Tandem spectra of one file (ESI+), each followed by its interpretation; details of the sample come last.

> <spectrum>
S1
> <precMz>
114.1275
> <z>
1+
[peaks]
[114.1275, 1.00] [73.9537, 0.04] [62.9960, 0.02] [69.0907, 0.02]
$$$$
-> The ion is C7H16N+. RT = 4.1 min

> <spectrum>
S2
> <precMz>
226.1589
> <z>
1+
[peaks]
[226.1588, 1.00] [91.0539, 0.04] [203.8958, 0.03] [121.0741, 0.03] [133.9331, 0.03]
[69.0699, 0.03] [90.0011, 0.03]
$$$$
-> Best ion formula, uncertain: C16H20N+. RT = 10.7 min

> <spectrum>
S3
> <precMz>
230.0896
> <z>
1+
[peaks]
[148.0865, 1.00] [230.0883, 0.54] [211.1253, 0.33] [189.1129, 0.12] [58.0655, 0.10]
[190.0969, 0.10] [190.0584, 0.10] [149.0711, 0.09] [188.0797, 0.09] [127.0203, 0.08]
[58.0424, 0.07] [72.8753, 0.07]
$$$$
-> Ion C10H13N3NaO2+, likely [M+Na]+ of C10H13N3O2; structure open. Another ion of the same compound would help confirm this. Estimated probability 0.76. RT = 5.8 min.
Peaks:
m/z 230.0883 C10H13N3NaO2+ (precursor)
m/z 190.0969 C10H12N3O+ loss of HNaO
m/z 190.0584 C7H9N3NaO2+ loss of C3H4
m/z 188.0797 C8H11N3NaO+ loss of C2H2O
m/z 149.0711 C8H9N2O+ loss of C2H4NNaO
m/z 148.0865 C8H10N3+ loss of C2H3NaO2
m/z 58.0655 C3H8N+

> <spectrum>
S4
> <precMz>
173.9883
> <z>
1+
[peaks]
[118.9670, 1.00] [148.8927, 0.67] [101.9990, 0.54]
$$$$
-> Best ion formula, uncertain: C5H5ClN3S+. Possibly formed in the source. RT = 5.2 min

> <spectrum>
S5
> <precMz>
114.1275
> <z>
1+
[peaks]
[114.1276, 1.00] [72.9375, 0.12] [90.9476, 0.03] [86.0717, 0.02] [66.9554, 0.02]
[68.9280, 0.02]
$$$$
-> The ion is C7H16N+. RT = 11.0 min

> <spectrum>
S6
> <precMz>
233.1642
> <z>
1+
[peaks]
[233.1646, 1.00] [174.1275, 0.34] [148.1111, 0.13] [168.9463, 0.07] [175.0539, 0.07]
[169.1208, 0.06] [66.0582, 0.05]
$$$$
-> Ion C14H21N2O+, likely [M+H]+ of C14H20N2O; structure open. This scan alone may not settle the call. Estimated probability 0.85. RT = 3.1 min.
Peaks:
m/z 233.1646 C14H21N2O+ (precursor)
m/z 174.1275 C12H16N+ loss of C2H5NO
m/z 148.1111 C10H14N+ loss of C4H7NO

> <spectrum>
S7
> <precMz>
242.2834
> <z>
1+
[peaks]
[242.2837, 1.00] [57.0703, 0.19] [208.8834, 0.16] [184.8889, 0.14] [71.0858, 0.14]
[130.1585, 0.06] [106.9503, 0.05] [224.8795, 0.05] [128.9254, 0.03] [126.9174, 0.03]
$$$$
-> The ion is C16H36N+. RT = 5.9 min

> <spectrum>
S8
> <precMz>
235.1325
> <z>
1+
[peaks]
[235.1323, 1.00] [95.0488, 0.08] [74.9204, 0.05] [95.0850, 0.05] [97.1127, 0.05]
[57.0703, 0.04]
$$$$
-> Ion C14H19O3+, likely [M+H]+ of C14H18O3; structure open. Estimated probability 0.71. RT = 10.4 min.
Peaks:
m/z 235.1323 C14H19O3+ (precursor)
m/z 95.0850 C7H11+
m/z 95.0488 C6H7O+
m/z 57.0703 C4H9+

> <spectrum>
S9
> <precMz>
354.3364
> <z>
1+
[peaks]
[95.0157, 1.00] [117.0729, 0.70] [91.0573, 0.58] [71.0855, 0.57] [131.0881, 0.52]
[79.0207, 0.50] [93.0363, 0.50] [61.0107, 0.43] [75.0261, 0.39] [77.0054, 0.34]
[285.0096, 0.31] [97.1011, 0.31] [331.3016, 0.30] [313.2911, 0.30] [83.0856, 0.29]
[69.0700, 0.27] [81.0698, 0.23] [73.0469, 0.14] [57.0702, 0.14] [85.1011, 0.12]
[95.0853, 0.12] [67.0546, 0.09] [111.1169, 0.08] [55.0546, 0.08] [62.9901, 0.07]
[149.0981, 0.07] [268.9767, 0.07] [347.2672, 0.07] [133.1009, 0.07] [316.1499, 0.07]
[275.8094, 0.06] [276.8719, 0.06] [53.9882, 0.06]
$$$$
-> The ion is C22H44NO2+. This scan alone may not settle the call. Much of the strong signal is not assigned to this ion. RT = 2.6 min

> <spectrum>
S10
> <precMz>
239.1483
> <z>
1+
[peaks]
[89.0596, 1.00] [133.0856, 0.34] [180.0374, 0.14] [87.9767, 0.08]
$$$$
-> [M+H]+ of C10H22O6; best candidate, uncertain: pentaethylene glycol, OCCOCCOCCOCCOCCO. Estimated probability 0.68. RT = 5.7 min.
Peaks:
m/z 133.0856 C6H13O3+
m/z 89.0596 C4H9O2+
Ranked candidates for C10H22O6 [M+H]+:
pentaethylene glycol, OCCOCCOCCOCCOCCO 68%
other 32%

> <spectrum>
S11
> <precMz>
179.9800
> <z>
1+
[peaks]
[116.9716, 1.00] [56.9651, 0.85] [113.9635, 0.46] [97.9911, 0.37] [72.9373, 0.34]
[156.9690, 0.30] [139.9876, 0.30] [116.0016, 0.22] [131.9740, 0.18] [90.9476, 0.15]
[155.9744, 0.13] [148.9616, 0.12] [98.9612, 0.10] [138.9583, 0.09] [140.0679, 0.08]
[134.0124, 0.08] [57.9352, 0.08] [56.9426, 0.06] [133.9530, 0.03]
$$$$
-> Reads as inorganic or metal-containing ion. Estimated probability 0.80. RT = 2.1 min

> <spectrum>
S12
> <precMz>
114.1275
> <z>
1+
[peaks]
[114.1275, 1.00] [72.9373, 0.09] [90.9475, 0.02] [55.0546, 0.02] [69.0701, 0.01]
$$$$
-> The ion is C7H16N+. RT = 2.9 min

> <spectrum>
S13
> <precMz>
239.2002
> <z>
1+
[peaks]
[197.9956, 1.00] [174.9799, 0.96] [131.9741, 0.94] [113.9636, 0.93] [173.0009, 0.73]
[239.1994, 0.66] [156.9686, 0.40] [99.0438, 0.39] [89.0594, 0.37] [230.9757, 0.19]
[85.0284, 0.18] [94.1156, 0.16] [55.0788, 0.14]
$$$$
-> The ion is C15H27O2+. This scan alone may not settle the call. RT = 10.6 min

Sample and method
Instrument: Q Exactive
Study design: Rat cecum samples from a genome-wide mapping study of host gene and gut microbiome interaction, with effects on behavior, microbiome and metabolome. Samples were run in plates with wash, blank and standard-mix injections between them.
Run type: blank
Method: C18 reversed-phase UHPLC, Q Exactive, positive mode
Data set: SEED - Rat Cecum
